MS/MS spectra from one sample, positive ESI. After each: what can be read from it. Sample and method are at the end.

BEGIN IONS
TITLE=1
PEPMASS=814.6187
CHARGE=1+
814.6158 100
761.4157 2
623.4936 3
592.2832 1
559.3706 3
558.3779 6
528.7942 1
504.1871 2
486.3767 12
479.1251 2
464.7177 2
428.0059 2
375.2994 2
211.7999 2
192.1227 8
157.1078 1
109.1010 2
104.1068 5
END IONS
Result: By mass alone: 157.1078 C6H13N4O+, 109.1010 C8H13+, 104.1068 C5H14NO+. Commonly read as 104.1068 (choline), though other structures fit. RT 758 s.

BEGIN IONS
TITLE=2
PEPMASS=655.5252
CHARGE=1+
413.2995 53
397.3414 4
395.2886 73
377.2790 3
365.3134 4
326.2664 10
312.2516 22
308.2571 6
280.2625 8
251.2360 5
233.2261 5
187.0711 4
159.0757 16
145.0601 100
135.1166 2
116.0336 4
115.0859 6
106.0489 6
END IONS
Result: Ion C37H71N2O7+, likely [M+H]+ of C37H70N2O7; structure open. Class: Carboxylic acids and derivatives. RT 765 s.
Annotated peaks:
  m/z 106.0489 C3H8NO3+
  m/z 115.0859 C5H11N2O+
  m/z 145.0601 C5H9N2O3+
  m/z 159.0757 C6H11N2O3+
  m/z 233.2261 C17H29+
  m/z 251.2360 C17H31O+
  m/z 280.2625 C18H34NO+
  m/z 308.2571 C19H34NO2+
  m/z 312.2516 C18H34NO3+
  m/z 395.2886 C22H39N2O4+
  m/z 397.3414 C23H45N2O3+
  m/z 413.2995 C22H41N2O5+
Possible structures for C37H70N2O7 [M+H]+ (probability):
  CC(C)CCCCCCCCCCCC(=O)OC(CCCCCCCCCCCC(C)C)CC(=O)NCC(=O)NC(CO)C(=O)O 30%
  NAGlySer 15:0/17:0, CCCCCCCCCCCCCCC(=O)OC(CCCCCCCC)CCCCCCCC(=O)NCC(=O)NC(CO)C(=O)O 13%
  something else 57%

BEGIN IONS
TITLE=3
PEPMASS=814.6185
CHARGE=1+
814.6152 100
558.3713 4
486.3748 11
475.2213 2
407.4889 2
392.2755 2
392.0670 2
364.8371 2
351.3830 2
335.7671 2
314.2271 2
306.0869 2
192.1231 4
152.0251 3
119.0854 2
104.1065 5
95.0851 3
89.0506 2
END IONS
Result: By mass alone: 119.0854 C9H11+, 104.1065 C5H14NO+, 95.0851 C7H11+. Commonly read as 104.1065 (choline), though other structures fit. RT 825 s.

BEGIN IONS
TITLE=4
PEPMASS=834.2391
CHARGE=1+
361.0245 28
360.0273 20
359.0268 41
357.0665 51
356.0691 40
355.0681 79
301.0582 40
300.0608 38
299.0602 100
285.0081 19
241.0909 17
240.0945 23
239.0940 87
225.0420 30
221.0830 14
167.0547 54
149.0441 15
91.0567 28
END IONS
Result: By mass alone: 149.0441 C5H9O5+. RT 806 s.

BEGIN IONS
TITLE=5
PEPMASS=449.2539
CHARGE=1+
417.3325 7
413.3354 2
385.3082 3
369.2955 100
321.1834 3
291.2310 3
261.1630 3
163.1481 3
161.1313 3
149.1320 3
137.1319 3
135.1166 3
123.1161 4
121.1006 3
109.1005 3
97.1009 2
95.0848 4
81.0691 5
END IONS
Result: Best ion formula, uncertain: C25H37O7+. This spectrum alone may not be enough to confirm it. Some main peaks are unassigned, so the spectrum may be mixed. RT 688 s.

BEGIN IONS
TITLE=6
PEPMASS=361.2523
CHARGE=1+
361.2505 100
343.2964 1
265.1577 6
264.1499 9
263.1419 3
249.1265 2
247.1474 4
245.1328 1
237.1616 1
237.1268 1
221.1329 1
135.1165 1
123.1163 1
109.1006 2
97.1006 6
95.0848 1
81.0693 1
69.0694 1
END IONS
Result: Tentative formulas, best first: C26H33O+, score 0.88. Under C26H33O+: main product ions: 265.1577 C19H21O+, 263.1419 C19H19O+, 249.1265 C18H17O+, 247.1474 C19H19+, 237.1268 C17H17O+, 135.1165 C10H15+, 123.1163 C9H15+, 109.1006 C8H13+, 97.1006 C7H13+, 95.0848 C7H11+, 81.0693 C6H9+, 69.0694 C5H9+. RT 675 s.

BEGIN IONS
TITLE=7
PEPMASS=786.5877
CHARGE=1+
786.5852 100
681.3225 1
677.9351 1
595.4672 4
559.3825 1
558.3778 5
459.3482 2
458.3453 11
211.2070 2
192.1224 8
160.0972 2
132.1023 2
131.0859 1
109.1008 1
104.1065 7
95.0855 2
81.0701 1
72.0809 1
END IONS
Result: Best ion formula, uncertain: C47H80NO8+. RT 708 s.
Annotated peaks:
  m/z 72.0809 C4H10N+
  m/z 81.0701 C6H9+
  m/z 95.0855 C7H11+
  m/z 104.1065 C5H14NO+
  m/z 109.1008 C8H13+
  m/z 192.1224 C8H18NO4+
  m/z 458.3453 C25H48NO6+
  m/z 558.3778 C33H52NO6+
  m/z 786.5852 C47H80NO8+ (precursor)

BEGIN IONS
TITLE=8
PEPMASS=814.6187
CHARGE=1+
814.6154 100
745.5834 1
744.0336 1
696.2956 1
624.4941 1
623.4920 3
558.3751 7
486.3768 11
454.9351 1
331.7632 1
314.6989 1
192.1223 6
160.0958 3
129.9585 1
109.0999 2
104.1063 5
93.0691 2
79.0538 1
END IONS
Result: By mass alone: 160.0958 C7H14NO3+, 104.1063 C5H14NO+, 93.0691 C7H9+, 79.0538 C6H7+. Commonly read as 104.1063 (choline), though other structures fit. RT 796 s.

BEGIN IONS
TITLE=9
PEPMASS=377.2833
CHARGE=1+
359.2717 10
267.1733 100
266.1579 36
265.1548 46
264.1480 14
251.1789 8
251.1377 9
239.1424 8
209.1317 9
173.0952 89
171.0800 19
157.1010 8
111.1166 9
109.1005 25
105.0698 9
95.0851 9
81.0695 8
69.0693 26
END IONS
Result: By mass alone: 111.1166 C8H15+, 109.1005 C8H13+, 105.0698 C8H9+, 95.0851 C7H11+, 81.0695 C6H9+, 69.0693 C5H9+. RT 687 s.

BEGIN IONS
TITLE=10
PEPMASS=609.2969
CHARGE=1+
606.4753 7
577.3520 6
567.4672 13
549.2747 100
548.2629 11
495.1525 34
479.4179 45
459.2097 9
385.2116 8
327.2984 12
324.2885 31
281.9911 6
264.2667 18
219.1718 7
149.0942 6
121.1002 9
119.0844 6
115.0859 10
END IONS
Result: Mass differences fit C2H4O2 to 549.2747. By mass alone: 121.1002 C9H13+, 115.0859 C5H11N2O+. RT 671 s.

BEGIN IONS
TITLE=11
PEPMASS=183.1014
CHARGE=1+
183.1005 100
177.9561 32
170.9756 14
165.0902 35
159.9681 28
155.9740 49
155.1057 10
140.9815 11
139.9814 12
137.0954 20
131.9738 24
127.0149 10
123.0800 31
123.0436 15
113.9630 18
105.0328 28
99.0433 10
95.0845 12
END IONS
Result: Ion C10H15O3+, likely [M+H]+ of C10H14O3; structure open. RT 891 s.

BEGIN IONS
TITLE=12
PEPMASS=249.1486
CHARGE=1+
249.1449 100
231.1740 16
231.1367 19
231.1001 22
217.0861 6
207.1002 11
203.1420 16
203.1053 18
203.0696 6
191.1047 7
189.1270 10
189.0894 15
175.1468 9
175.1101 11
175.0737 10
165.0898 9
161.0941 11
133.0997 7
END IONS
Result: Mass differences fit H2O to 231.1367, C3H6 to 207.1002, CH2O2 to 203.1420, C2H6O to 203.1053. RT 954 s.

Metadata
Source given for the study: environmental samples
Acquired on: LTQ Orbitrap Elite
Run details: setting: surf zone; latitude and longitude as deposited: 32.63 N, 117.14 W; material: seawater or river water; extract: PPL solid-phase extraction; method: LC-MS/MS positive mode, LTQ Orbitrap Elite
Study: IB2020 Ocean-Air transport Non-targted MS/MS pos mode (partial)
